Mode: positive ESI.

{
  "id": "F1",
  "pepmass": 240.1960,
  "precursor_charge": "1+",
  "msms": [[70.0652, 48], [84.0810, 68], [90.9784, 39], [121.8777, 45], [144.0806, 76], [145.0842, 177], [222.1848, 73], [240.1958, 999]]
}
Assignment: Precursor loses H2O to 222.1848. Tentative composition C14H26NO2+. This ion alone may not settle the call. RT = 149 s

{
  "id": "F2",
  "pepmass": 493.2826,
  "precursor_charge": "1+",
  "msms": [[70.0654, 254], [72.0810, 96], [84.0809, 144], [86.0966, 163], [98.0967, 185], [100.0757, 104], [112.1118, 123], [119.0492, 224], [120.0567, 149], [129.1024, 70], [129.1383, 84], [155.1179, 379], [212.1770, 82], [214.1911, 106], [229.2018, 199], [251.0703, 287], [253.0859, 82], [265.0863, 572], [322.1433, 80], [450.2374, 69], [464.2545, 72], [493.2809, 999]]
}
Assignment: Assigned ions: 265.0863 C17H13O3+, 251.0703 C16H11O3+, 229.2018 C11H25N4O+, 155.1179 C8H15N2O+, 119.0492 C8H7O+, 70.0654 C4H8N+. Tentative composition C28H37N4O4+. Estimated probability 0.55. RT = 150 s.
Possible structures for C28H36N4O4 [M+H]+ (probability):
O=C1C2c3cc(ccc3OC2c2ccc(O)cc2)C2CC(O)=NCCCN1CCCCNCCCN2 0.18
O=C1CC2NCCCNCCCCN(CCCN1)C(=O)C=Cc1ccc(O)c(c1)Oc1ccc2cc1 0.14
O=C1CC2NCCCNCCCCN(CCCN1)C(=O)C1c3c(cccc32)OC1c1ccc(O)cc1 0.04
not listed 0.64

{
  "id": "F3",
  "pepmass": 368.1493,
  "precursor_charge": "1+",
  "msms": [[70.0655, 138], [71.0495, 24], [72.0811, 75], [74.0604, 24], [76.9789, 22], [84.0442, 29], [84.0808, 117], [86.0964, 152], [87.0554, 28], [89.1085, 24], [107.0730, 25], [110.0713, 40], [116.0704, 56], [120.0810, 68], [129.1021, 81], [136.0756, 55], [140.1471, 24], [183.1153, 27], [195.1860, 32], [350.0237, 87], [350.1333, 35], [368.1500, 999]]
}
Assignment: Small ions: 86.0964 C5H12N+, 84.0808 C5H10N+, 70.0655 C4H8N+. Possible markers: 86.0964 (leucine or isoleucine immonium), 84.0808 (lysine or pipecolate immonium), 70.0655 (proline immonium). RT = 150 s

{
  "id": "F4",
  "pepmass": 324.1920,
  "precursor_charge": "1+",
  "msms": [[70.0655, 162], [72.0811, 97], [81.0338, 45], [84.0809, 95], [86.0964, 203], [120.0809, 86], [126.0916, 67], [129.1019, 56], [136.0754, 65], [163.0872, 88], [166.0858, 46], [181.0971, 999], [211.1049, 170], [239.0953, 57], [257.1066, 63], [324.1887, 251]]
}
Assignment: Small ions: 86.0964 C5H12N+, 72.0811 C4H10N+, 70.0655 C4H8N+. Possible markers: 86.0964 (leucine or isoleucine immonium), 70.0655 (proline immonium). Ranked ion formulas (unconfirmed): C16H26N3O4+, score 0.37. RT = 151 s

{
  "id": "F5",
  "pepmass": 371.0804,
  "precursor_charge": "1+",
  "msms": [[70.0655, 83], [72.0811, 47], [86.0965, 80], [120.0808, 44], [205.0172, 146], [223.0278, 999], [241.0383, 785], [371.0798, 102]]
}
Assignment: Reads as metal adduct ion. Estimated probability 0.79. RT = 151 s

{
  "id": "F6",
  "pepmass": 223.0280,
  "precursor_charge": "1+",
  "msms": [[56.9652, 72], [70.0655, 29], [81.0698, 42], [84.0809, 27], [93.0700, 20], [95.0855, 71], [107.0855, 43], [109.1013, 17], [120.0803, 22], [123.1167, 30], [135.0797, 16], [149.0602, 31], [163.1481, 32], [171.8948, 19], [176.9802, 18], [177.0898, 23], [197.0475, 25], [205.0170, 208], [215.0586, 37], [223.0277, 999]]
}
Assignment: Precursor loses H2O to 205.0170. Small ions: 81.0698 C6H9+. RT = 152 s

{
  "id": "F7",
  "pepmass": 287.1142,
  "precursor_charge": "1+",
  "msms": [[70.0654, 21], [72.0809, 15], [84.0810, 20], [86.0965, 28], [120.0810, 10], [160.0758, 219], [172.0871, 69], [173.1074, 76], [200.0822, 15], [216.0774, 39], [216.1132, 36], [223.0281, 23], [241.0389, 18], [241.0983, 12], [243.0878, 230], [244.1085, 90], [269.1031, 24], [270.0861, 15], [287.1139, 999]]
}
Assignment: Precursor loses H2O to 269.1031, HNCO to 244.1085. Assigned ions: 244.1085 C13H14N3O2+, 243.0878 C12H11N4O2+, 160.0758 C10H10NO+. [M+H]+ of C14H14N4O3; best candidate, uncertain: 10-(2-hydroxyethyl)-7,8-dimethylbenzo[g]pteridine-2,4-dione, Cc1cc2nc3c(=O)[nH]c(=O)nc-3n(CCO)c2cc1C. Estimated probability 0.60. RT = 152 s.
Possible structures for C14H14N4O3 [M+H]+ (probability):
10-(2-hydroxyethyl)-7,8-dimethylbenzo[g]pteridine-2,4-dione, Cc1cc2nc3c(=O)[nH]c(=O)nc-3n(CCO)c2cc1C 0.60
not listed 0.40

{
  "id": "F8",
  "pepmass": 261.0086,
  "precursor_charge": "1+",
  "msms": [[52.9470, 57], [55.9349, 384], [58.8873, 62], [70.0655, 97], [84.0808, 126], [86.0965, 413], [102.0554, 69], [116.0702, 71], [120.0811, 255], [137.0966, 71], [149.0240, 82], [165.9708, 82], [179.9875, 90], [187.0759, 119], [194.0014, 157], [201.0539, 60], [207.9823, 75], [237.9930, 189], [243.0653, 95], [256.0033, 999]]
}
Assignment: Likely iron adduct ion: FeC11H11NO3+. Estimated probability 0.62. RT = 153 s

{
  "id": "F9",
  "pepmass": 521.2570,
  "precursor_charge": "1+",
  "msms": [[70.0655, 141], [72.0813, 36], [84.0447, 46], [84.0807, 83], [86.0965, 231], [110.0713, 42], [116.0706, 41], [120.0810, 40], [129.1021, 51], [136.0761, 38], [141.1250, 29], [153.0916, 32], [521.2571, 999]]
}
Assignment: Small ions: 86.0965 C5H12N+, 84.0807 C5H10N+, 70.0655 C4H8N+. Possible markers: 86.0965 (leucine or isoleucine immonium), 84.0807 (lysine or pipecolate immonium), 70.0655 (proline immonium). RT = 153 s

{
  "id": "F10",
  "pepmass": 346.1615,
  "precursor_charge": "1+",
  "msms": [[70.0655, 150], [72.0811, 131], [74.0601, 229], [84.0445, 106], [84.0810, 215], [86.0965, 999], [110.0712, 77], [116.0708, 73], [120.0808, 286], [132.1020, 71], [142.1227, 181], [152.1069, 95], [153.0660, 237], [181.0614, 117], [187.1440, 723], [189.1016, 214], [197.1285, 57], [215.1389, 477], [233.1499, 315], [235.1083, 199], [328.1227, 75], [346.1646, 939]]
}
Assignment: Small ions: 153.0660 C7H9N2O2+, 120.0808 C8H10N+, 86.0965 C5H12N+. Possible markers: 120.0808 (phenylalanine immonium), 86.0965 (leucine or isoleucine immonium). Ranked ion formulas (unconfirmed): C14H24N3O7+, score 0.13. RT = 154 s

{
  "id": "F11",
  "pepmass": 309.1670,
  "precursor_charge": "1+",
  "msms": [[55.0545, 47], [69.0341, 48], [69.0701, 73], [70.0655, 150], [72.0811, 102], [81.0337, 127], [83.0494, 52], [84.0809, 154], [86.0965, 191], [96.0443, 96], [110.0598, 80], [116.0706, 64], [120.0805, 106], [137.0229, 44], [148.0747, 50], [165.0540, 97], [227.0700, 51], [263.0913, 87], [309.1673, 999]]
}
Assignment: Small ions: 86.0965 C5H12N+, 84.0809 C5H10N+, 70.0655 C4H8N+. Possible markers: 86.0965 (leucine or isoleucine immonium), 84.0809 (lysine or pipecolate immonium), 70.0655 (proline immonium). RT = 155 s

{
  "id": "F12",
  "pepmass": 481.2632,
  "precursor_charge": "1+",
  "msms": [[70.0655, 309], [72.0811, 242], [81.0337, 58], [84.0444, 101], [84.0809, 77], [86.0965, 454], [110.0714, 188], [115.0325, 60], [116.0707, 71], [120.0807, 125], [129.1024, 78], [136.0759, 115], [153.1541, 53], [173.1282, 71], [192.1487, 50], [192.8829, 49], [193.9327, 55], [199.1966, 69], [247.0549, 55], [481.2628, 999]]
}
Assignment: Small ions: 86.0965 C5H12N+, 72.0811 C4H10N+, 70.0655 C4H8N+. Possible markers: 86.0965 (leucine or isoleucine immonium), 70.0655 (proline immonium). Ranked ion formulas (unconfirmed): C27H37N4O2S+, score 0.22. RT = 155 s

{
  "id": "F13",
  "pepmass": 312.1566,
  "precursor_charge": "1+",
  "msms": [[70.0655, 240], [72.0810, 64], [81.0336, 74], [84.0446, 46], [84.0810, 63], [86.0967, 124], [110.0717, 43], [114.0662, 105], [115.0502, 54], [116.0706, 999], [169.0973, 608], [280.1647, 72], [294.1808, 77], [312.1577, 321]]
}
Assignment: Small ions: 169.0973 C8H13N2O2+, 116.0706 C5H10NO2+, 70.0655 C4H8N+. Possible markers: 70.0655 (proline immonium). RT = 156 s

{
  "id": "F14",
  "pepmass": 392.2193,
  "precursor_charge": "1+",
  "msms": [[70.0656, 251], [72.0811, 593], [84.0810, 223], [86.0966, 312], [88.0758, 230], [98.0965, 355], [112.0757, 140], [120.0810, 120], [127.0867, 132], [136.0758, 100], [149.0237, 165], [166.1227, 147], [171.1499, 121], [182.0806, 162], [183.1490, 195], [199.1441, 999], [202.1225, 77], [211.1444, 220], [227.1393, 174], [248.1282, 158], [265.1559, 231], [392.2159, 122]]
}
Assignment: Small ions: 98.0965 C6H12N+, 86.0966 C5H12N+, 72.0811 C4H10N+. Possible markers: 86.0966 (leucine or isoleucine immonium). RT = 157 s

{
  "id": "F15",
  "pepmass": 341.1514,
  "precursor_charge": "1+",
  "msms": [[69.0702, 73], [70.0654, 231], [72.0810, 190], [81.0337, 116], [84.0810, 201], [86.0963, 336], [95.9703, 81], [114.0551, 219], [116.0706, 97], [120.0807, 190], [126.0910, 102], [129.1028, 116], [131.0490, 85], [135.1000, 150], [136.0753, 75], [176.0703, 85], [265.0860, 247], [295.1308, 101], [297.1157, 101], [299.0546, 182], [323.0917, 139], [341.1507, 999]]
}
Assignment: Small ions: 114.0551 C5H8NO2+, 86.0963 C5H12N+, 70.0654 C4H8N+. Possible markers: 86.0963 (leucine or isoleucine immonium), 70.0654 (proline immonium). RT = 158 s

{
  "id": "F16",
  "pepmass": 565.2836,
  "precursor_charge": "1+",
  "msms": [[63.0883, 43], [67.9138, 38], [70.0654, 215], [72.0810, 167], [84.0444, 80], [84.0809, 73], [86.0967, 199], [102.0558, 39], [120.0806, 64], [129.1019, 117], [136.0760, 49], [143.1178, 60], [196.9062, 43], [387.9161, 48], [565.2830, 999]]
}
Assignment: Small ions: 86.0967 C5H12N+, 72.0810 C4H10N+, 70.0654 C4H8N+. Possible markers: 86.0967 (leucine or isoleucine immonium), 70.0654 (proline immonium). RT = 158 s

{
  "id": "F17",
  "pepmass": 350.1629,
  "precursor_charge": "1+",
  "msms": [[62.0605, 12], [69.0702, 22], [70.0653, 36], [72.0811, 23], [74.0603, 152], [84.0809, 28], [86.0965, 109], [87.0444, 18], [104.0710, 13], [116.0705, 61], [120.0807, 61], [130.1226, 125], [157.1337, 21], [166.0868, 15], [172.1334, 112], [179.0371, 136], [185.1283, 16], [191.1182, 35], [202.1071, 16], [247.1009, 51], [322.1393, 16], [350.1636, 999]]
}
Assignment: Assigned ions: 179.0371 C9H8ClN2+, 74.0603 C3H8NO+. Tentatively CC(=O)N(CCO)CCCC(C)Nc1ccnc2cc(Cl)ccc12 or a related isomer (C18H24ClN3O2, [M+H]+). Likely class: Quinolines and derivatives. Estimated probability 0.52. RT = 159 s.
Possible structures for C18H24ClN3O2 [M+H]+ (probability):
CC(=O)N(CCO)CCCC(C)Nc1ccnc2cc(Cl)ccc12 0.33
CC(=O)OCCNCCCC(C)Nc1ccnc2cc(Cl)ccc12 (in silico) 0.06
not listed 0.61

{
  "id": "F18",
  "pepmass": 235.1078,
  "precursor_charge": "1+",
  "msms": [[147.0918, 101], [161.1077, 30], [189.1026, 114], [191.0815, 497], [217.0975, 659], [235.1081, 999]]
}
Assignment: Precursor loses H2O to 217.0975, CH2O2 to 189.1026. Fragment formulas: 217.0975 C12H13N2O2+, 191.0815 C10H11N2O2+, 189.1026 C11H13N2O+, 147.0918 C9H11N2+. [M+H]+ of C12H14N2O3; best candidate, uncertain: 4-(2-hydroxyethyl)-6,7-dimethyl-1H-quinoxaline-2,3-dione, Cc1cc2[nH]c(=O)c(=O)n(CCO)c2cc1C. Estimated probability 0.55. RT = 160 s.
Possible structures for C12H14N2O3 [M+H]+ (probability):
4-(2-hydroxyethyl)-6,7-dimethyl-1H-quinoxaline-2,3-dione, Cc1cc2[nH]c(=O)c(=O)n(CCO)c2cc1C 0.55
not listed 0.45

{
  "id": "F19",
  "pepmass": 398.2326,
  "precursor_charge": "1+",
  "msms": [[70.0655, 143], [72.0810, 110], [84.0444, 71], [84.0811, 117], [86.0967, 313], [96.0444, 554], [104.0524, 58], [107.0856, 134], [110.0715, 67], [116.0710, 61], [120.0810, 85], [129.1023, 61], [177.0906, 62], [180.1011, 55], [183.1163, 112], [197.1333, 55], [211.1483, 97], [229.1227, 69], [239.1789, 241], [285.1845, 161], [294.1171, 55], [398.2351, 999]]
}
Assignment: Ranked ion formulas (unconfirmed): C24H32NO4+, score 0.85. Top candidate: [M+H]+ of C24H31NO4. Under C24H32NO4+: assigned ions: 96.0444 C5H6NO+, 86.0967 C5H12N+. RT = 161 s

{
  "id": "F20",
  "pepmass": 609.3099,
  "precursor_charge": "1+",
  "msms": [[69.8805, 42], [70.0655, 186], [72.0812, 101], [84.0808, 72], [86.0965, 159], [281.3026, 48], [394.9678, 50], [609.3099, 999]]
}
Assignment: Small ions: 86.0965 C5H12N+, 72.0812 C4H10N+, 70.0655 C4H8N+. Possible markers: 86.0965 (leucine or isoleucine immonium), 70.0655 (proline immonium). RT = 163 s

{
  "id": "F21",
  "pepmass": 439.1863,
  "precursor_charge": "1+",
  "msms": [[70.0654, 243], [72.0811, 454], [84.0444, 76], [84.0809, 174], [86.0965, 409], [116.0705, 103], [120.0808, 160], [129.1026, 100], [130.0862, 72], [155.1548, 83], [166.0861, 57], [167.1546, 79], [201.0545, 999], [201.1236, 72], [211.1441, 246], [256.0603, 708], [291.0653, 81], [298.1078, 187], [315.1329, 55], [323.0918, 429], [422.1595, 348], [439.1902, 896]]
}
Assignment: Precursor loses NH3 to 422.1595. Ranked ion formulas (unconfirmed): C24H27N2O6+, score 0.90. Under C24H27N2O6+: fragment formulas: 323.0918 C19H15O5+, 256.0603 C14H10NO4+, 201.0545 C12H9O3+, 72.0811 C4H10N+. RT = 163 s

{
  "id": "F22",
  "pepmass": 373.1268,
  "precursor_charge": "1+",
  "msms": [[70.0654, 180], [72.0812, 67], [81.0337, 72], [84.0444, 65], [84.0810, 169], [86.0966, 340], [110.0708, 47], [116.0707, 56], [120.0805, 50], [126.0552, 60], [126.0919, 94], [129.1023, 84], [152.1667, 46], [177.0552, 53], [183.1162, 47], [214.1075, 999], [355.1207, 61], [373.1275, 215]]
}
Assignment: Small ions: 86.0966 C5H12N+, 84.0810 C5H10N+, 70.0654 C4H8N+. Possible markers: 86.0966 (leucine or isoleucine immonium), 84.0810 (lysine or pipecolate immonium), 70.0654 (proline immonium). Ranked ion formulas (unconfirmed): C12H25N2O9S+, score 0.10. RT = 165 s

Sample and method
Species: Homo sapiens
Mass spectrometer: Q Exactive
Study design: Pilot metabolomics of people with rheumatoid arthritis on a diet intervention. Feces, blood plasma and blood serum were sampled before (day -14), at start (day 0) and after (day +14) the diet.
Material: feces
Time: 14 days before diet
Treatment: Rox diet
Clinical group: rheumatoid arthritis
Dataset: Pilot Data - Human Rheumatoid arthritis
